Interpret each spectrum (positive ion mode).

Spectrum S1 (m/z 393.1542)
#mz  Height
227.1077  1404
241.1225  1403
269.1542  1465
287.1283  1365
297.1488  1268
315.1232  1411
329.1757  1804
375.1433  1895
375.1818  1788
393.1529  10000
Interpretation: C20H25O8+; most likely C20H24O8 as [M+H]+. No structure assigned. Confidence 0.83. RT 386 s.
Fragment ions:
227.1077 C15H15O2+
241.1225 C16H17O2+
269.1542 C18H21O2+
287.1283 C17H19O4+
297.1488 C19H21O3+ loss of CH4O5
315.1232 C18H19O5+ loss of C2H6O3
375.1433 C20H23O7+ loss of H2O
393.1529 C20H25O8+ (precursor)
Possible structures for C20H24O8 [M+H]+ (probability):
COC(=O)C(C)C1OC(=O)C=C2C1C(O)C1OC(=O)C3(C)CC4OC4C2(C)C13 (in silico): 0.11
COC(=O)C(C)c1oc(=O)cc2c1CC1OC(=O)C3(C)C(O)C(C)OC2(C)C13: 0.06
CC1C(=O)OC2CC34C5CC(C(C)(C)C)C36C(OC(=O)C6O)OC4(C(=O)O5)C21: 0.04
not listed: 0.79

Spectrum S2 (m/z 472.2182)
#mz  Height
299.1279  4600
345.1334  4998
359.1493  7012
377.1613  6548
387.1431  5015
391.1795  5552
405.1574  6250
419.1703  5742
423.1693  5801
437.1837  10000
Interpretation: C22H34NO10+; most likely C22H30O10 as [M+NH4]+. No structure assigned. RT 384 s.

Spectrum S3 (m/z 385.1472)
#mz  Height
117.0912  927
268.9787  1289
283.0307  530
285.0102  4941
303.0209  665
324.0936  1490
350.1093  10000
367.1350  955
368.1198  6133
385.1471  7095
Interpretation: The ion is C16H26NaO9+. A better scan would help confirm this. RT 377 s.

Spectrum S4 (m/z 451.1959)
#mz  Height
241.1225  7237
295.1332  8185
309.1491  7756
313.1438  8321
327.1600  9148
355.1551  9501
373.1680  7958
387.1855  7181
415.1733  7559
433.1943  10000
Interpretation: C23H31O9+; most likely C23H30O9 as [M+H]+. No structure assigned. A better scan would help confirm this. Confidence 0.77. RT 385 s.
Fragment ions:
241.1225 C16H17O2+
309.1491 C20H21O3+
313.1438 C19H21O4+
327.1600 C20H23O4+
355.1551 C21H23O5+ loss of C2H8O4

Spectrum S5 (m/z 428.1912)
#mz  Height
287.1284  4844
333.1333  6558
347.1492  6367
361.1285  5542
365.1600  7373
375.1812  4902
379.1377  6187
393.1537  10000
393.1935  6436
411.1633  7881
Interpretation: C20H30NO9+; most likely C20H26O9 as [M+NH4]+. No structure assigned. Confidence 0.96. RT 383 s.
Fragment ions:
287.1284 C17H19O4+
333.1333 C18H21O6+ loss of C2H9NO3
347.1492 C19H23O6+ loss of CH7NO3
361.1285 C19H21O7+ loss of CH9NO2
365.1600 C19H25O7+ loss of CH5NO2

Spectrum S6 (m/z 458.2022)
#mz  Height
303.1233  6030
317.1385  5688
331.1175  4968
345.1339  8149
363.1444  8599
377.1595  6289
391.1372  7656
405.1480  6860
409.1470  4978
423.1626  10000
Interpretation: C21H32NO10+; most likely C21H28O10 as [M+NH4]+. No structure assigned. Confidence 0.96. RT 379 s.
Fragment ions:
317.1385 C18H21O5+
331.1175 C18H19O6+
345.1339 C19H21O6+
363.1444 C19H23O7+ loss of C2H9NO3
377.1595 C20H25O7+ loss of CH7NO3

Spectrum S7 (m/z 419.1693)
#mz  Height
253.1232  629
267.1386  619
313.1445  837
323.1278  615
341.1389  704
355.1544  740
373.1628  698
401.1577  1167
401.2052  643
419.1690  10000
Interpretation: Likely metal adduct ion. Confidence 0.69. RT 382 s.

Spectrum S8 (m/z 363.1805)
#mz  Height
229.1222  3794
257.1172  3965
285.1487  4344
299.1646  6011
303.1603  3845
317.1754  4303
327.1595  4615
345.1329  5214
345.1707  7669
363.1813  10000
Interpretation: C20H27O6+; most likely C20H26O6 as [M+H]+. No structure assigned. Confidence 0.90. RT 384 s.
Fragment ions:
229.1222 C15H17O2+
257.1172 C16H17O3+
285.1487 C18H21O3+ loss of C2H6O3
299.1646 C19H23O3+ loss of CH2O2 + H2O
303.1603 C18H23O4+ loss of C2H4O2
317.1754 C19H25O4+ loss of CH2O2
327.1595 C20H23O4+ loss of 2 H2O
345.1707 C20H25O5+ loss of H2O
363.1813 C20H27O6+ (precursor)

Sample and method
Source given for the study: environmental samples
Instrument: Q Exactive
Extract: solid phase extraction (PPL), methanol
Method: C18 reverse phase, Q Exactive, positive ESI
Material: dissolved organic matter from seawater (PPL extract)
Project: Lab ETNP 2017 and 2018
Tags: DOM, marine metabolomes
